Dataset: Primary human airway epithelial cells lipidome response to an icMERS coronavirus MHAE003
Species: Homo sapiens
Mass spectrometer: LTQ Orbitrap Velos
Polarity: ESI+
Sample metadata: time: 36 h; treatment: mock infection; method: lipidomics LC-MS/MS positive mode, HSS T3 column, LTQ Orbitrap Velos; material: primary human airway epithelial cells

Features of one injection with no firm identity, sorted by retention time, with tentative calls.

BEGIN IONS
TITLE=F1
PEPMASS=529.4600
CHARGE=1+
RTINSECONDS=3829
135.0800 5 C9H11O+
147.0437 23 C9H7O2+
165.0541 100 C9H9O3+
175.1112 13 C12H15O+
203.1061 22 C13H15O2+
221.1165 81 C13H17O3+
259.1686 50 C17H23O2+
277.1791 3
END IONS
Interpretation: Tentatively CCCCCCCCCCCCCCCCCCOC(=O)C=Cc1cc(C(C)(C)C)c(O)c(C(C)(C)C)c1 or a related isomer (C35H60O3, [M+H]+). Class: Fatty Acyls. (p = 0.70).
Chance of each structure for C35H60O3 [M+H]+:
CCCCCCCCCCCCCCCCCCOC(=O)C=Cc1cc(C(C)(C)C)c(O)c(C(C)(C)C)c1, p=70%
other, p=30%

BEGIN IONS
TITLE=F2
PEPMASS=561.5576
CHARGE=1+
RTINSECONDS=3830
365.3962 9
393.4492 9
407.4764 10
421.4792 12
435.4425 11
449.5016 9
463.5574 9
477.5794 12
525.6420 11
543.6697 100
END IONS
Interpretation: Ion formula probably C38H73O2+. A better scan would help confirm this. Some main peaks are unassigned, so the spectrum may be mixed.

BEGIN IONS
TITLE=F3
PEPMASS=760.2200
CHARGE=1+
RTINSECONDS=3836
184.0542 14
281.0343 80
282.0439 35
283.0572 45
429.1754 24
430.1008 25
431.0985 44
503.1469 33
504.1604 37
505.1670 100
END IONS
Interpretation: Reads as siloxane background ion. A better scan would help confirm this. (p = 0.93)

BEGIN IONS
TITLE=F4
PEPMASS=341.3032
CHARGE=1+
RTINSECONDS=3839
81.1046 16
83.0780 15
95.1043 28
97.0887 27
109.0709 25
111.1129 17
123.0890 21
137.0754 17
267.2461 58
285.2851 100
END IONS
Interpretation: Ion formula probably C21H41O3+. A better scan would help confirm this. Some main peaks are unassigned, so the spectrum may be mixed.

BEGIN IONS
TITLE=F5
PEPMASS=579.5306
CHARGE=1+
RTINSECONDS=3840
95.0853 100 C7H11+
97.1009 31 C7H13+
109.1009 60 C8H13+
111.1166 13 C8H15+
123.1165 29 C9H15+
137.1319 11 C10H17+
151.1476 5 C11H19+
239.2360 5 C16H31O+
267.2672 3
579.5312 15 precursor
END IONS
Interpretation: Ion formula probably C37H71O4+.

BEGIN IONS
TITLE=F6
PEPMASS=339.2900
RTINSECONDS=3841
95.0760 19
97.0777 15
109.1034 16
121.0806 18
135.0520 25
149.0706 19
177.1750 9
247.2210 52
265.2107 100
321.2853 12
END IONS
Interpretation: Not annotated.

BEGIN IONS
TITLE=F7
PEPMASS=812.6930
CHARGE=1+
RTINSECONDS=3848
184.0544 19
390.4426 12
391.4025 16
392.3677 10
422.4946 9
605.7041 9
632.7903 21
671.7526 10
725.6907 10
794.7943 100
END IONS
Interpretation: Ion formula probably C48H94NO8+. Another ion of the same compound would help confirm this. Some main peaks are unassigned, so the spectrum may be mixed.

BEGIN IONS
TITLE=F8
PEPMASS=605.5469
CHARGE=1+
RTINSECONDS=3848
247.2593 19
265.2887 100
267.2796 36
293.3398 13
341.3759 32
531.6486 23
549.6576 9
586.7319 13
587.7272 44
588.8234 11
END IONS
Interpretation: Ion formula probably C39H73O4+.

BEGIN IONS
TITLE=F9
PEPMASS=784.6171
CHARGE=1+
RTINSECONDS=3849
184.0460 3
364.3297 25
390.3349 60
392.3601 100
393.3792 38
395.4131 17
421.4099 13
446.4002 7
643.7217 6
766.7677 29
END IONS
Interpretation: Composition C45H87NO7P+; not identified further. A better scan would help confirm this.

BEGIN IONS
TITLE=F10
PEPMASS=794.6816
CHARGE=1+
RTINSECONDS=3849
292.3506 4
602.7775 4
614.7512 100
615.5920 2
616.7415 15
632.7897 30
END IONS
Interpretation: Composition C48H92NO7+; not identified further. A better scan would help confirm this. Some main peaks are unassigned, so the spectrum may be mixed.

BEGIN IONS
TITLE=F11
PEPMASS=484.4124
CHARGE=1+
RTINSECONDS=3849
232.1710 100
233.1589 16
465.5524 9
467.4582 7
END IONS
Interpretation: Ion formula probably C32H54NO2+. A better scan would help confirm this.

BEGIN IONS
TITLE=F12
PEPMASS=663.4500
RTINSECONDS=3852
300.2892 4
439.2017 4 C26H32O4P+
495.2642 62 C30H40O4P+
551.3271 100 C34H48O4P+
607.3893 65 C38H56O4P+
663.4523 17 precursor
END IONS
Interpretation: [M+H]+ of C42H63O4P, probably Tris(2,4-di-tert-butylphenyl)phosphate, CC(C)(C)c1ccc(OP(=O)(Oc2ccc(C(C)(C)C)cc2C(C)(C)C)Oc2ccc(C(C)(C)C)cc2C(C)(C)C)c(C(C)(C)C)c1. Class: Organic phosphoric acids and derivatives. (p = 0.79).
Chance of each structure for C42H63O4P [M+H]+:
Tris(2,4-di-tert-butylphenyl)phosphate, CC(C)(C)c1ccc(OP(=O)(Oc2ccc(C(C)(C)C)cc2C(C)(C)C)Oc2ccc(C(C)(C)C)cc2C(C)(C)C)c(C(C)(C)C)c1, p=79%
tris(3,5-ditert-butylphenyl) phosphate, CC(C)(C)c1cc(OP(=O)(Oc2cc(C(C)(C)C)cc(C(C)(C)C)c2)Oc2cc(C(C)(C)C)cc(C(C)(C)C)c2)cc(C(C)(C)C)c1, p=4%
other, p=17%

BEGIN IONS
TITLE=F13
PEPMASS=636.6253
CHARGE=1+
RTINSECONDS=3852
95.0854 19 C7H11+
97.1011 10 C7H13+
109.1010 12 C8H13+
266.2838 53 C18H36N+
270.2785 13 C17H36NO+
284.2944 84 C18H38NO+
324.3615 8 C22H46N+
352.3914 10 C24H50N+
600.6066 16 C41H78NO+
618.6172 100 C41H80NO2+
END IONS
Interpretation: Tentatively the lipid Cer 41:1;O2 (C41H81NO3, [M+H]+). (p = 0.53)

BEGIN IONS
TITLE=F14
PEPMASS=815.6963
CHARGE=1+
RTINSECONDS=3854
184.1124 100 C13H14N+
185.0756 16
631.6331 5
798.8254 22
END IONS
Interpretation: Likely the lipid SM 42:1;O2 (C47H96N2O6P, [M]+). (p = 0.81)

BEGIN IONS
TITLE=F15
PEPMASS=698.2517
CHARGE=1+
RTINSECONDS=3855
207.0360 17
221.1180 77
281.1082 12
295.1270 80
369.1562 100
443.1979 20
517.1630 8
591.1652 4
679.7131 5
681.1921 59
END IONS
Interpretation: Reads as siloxane background ion. A better scan would help confirm this. (p = 0.93)

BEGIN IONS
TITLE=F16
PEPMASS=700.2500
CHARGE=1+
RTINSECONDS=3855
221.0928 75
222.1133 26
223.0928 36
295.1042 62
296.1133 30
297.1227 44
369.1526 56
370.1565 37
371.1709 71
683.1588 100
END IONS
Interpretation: Reads as siloxane background ion. A better scan would help confirm this. (p = 0.93)

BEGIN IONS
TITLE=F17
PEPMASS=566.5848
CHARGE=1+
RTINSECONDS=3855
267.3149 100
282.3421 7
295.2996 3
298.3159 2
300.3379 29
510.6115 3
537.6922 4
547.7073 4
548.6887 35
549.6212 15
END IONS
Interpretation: Composition C37H76NO2+; not identified further. A better scan would help confirm this. Some main peaks are unassigned, so the spectrum may be mixed.

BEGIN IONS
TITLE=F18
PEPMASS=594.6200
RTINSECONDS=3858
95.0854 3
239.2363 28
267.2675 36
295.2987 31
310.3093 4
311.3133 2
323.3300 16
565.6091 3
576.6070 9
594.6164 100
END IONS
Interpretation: Low-mass fragments fit 95.0854 C7H11+.

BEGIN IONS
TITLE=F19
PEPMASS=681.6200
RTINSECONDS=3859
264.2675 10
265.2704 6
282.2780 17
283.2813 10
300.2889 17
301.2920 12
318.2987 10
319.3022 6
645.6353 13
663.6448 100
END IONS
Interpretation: Reads as inorganic or metal-containing ion. A better scan would help confirm this. (p = 0.60)

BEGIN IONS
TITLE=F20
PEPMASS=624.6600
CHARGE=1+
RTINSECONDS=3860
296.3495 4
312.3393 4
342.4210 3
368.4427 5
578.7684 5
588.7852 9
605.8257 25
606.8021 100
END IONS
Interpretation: Ion formula probably C41H86NO2+. A better scan would help confirm this.

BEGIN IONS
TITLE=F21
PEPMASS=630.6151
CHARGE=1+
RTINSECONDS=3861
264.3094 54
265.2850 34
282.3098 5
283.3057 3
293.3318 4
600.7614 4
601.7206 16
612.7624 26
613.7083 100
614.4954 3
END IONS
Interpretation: Composition C42H80NO2+; not identified further. A better scan would help confirm this. Some main peaks are unassigned, so the spectrum may be mixed.

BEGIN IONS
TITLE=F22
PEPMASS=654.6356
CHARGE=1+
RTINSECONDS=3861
95.0852 4 C7H11+
252.2674 5 C17H34N+
264.2676 39 C18H34N+
265.2515 14 C18H33O+
282.2782 63 C18H36NO+
300.2887 65 C18H38NO2+
318.2992 27 C18H40NO3+
354.3718 18 C23H48NO+
618.6157 21 C41H80NO2+
636.6268 100 C41H82NO3+
END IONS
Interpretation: Likely the lipid Cer 41:0;O3 (C41H83NO4, [M+H]+). (p = 0.78)

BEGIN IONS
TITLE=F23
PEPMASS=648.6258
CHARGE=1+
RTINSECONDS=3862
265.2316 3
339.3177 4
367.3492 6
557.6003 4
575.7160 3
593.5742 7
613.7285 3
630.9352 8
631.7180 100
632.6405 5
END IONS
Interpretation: Composition C42H82NO3+; not identified further. A better scan would help confirm this. Some main peaks are unassigned, so the spectrum may be mixed.

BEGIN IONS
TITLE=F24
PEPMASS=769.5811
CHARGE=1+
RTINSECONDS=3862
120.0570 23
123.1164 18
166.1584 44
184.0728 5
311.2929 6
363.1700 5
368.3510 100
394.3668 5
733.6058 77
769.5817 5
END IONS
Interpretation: Mass differences fit HCl to 733.6058. Low-mass fragments fit 166.1584 C11H20N+, 123.1164 C9H15+.

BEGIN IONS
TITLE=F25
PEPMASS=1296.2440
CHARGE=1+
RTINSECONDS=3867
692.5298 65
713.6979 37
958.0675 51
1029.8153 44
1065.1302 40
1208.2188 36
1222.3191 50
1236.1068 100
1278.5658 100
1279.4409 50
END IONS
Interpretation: Ion formula probably C84H163N2O6+. Another ion of the same compound would help confirm this.

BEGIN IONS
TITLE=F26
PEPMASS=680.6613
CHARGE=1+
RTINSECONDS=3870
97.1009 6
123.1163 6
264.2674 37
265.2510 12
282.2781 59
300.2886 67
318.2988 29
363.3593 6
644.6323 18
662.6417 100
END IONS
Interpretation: Low-mass fragments fit 123.1163 C9H15+, 97.1009 C7H13+.

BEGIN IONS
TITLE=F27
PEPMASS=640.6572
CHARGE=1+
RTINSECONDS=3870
296.3302 11 C20H42N+
338.3770 31 C23H48N+
352.3926 23 C24H50N+
384.3827 96 C24H50NO2+
398.3982 22 C25H52NO2+
408.4550 32 C28H58N+
440.4450 15 C28H58NO2+
454.4606 54 C29H60NO2+
622.6498 16 C41H84NO2+
640.6589 100 precursor
END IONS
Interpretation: Ion formula probably C41H86NO3+. (p = 0.82)

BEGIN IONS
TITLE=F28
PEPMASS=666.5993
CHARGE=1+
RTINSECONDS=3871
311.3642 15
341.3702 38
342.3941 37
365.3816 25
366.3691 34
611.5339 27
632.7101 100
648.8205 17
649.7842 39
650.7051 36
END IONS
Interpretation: Composition C41H80NO5+; not identified further. A better scan would help confirm this. Some main peaks are unassigned, so the spectrum may be mixed.

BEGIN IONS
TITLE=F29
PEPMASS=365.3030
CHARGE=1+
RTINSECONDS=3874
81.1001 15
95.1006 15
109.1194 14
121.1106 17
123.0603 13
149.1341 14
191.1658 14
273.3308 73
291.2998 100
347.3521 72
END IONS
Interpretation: Composition C23H41O3+; not identified further. A better scan would help confirm this. Some main peaks are unassigned, so the spectrum may be mixed.

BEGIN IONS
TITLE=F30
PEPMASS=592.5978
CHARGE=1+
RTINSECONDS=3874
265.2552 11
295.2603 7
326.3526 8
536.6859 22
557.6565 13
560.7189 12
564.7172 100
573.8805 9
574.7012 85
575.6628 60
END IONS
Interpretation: Composition C39H78NO2+; not identified further. A better scan would help confirm this.

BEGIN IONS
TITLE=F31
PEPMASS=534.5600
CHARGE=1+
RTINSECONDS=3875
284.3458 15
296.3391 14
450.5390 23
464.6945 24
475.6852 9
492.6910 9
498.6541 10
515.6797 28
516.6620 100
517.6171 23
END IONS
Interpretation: Composition C36H72NO+; not identified further. A better scan would help confirm this.

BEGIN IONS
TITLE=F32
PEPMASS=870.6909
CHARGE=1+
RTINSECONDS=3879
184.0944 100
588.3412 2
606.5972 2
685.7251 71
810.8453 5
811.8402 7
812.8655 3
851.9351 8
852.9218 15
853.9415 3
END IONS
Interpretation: Ion formula probably C50H97NO8P+.

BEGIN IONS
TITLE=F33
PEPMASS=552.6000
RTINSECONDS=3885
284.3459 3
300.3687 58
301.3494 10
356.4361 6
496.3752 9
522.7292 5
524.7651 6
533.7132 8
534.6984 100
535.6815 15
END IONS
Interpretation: Reads as inorganic or metal-containing ion. A better scan would help confirm this. (p = 0.75)

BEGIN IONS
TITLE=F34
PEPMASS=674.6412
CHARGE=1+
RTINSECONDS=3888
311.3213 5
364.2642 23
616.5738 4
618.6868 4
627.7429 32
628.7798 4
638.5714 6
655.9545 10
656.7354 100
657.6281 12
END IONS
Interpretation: Composition C44H84NO3+; not identified further. A better scan would help confirm this.
